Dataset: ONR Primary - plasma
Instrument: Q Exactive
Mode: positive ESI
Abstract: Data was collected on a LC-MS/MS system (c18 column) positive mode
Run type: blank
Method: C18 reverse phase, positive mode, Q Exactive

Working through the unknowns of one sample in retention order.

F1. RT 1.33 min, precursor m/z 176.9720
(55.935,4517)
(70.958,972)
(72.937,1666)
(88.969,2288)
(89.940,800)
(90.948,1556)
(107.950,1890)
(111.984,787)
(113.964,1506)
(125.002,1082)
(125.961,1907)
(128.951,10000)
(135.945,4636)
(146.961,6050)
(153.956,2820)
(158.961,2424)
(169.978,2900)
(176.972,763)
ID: Likely inorganic or metal-containing ion.

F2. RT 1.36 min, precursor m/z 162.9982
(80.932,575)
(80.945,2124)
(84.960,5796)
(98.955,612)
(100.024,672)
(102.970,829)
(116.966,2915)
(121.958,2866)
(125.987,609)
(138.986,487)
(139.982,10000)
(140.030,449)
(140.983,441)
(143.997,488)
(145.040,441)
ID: Likely inorganic or metal-containing ion.

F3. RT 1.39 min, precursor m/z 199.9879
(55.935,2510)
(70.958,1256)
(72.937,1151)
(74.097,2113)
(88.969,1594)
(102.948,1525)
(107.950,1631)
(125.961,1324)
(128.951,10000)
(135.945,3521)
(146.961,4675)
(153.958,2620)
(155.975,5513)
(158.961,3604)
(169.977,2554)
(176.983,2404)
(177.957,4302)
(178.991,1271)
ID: Likely inorganic or metal-containing ion.

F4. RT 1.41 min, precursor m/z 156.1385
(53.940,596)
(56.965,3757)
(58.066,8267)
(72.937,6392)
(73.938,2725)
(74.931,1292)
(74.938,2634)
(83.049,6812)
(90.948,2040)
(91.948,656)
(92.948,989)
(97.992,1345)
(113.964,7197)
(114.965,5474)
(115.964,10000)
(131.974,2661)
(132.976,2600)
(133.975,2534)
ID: Composition C9H18NO+; not identified further. Some main peaks are unassigned, so the spectrum may be mixed.

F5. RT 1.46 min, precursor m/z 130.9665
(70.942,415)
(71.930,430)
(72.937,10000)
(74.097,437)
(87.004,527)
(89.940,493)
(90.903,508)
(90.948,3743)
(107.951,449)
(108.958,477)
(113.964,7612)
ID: Likely inorganic or metal-containing ion.

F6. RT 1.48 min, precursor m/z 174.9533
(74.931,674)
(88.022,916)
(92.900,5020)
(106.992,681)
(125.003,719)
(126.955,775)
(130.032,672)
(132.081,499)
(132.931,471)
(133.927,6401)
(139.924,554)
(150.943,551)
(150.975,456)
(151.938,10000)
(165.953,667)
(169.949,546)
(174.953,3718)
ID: Likely inorganic or metal-containing ion.

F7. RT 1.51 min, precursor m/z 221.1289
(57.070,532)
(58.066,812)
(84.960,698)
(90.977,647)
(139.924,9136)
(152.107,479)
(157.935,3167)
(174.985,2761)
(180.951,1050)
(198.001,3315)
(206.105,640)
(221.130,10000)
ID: Best ion formula, uncertain: C12H17N2O2+. A better scan would help confirm this. Some main peaks are unassigned, so the spectrum may be mixed.

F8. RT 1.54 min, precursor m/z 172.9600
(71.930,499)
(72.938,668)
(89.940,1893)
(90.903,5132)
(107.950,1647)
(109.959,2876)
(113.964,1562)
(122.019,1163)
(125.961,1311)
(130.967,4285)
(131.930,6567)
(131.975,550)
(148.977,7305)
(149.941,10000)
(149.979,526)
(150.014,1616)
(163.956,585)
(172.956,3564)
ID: Likely inorganic or metal-containing ion.

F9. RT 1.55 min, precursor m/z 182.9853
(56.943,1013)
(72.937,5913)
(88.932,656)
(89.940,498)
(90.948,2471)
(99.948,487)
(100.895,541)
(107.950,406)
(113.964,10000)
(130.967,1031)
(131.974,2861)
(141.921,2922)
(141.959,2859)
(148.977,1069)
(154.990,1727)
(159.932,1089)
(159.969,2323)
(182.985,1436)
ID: Likely inorganic or metal-containing ion.

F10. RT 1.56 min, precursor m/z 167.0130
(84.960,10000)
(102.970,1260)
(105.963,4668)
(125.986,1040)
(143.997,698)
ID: Likely inorganic or metal-containing ion.

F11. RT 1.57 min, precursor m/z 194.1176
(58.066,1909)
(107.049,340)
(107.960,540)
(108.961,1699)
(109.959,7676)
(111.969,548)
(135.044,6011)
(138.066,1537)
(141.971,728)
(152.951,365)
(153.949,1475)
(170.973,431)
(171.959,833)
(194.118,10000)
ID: Ion C11H16NO2+, likely [M+H]+ of C11H15NO2; structure open.

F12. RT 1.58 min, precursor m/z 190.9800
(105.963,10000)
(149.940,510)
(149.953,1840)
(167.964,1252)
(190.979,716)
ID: Likely inorganic or metal-containing ion.

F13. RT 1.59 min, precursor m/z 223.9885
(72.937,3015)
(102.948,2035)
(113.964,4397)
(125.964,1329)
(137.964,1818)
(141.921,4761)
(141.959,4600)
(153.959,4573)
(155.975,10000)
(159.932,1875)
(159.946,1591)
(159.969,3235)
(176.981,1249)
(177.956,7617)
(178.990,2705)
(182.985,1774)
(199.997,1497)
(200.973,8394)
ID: Likely inorganic or metal-containing ion.

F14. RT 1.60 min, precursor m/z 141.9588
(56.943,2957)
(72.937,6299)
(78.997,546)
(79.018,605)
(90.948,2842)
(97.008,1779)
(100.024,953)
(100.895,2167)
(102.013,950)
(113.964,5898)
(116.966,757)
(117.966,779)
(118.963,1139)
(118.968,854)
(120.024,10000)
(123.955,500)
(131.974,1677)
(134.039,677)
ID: Likely inorganic or metal-containing ion.

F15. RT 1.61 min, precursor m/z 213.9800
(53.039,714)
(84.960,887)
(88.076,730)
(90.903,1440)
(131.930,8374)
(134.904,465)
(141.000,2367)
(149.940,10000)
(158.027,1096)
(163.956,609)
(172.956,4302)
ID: Likely inorganic or metal-containing ion.
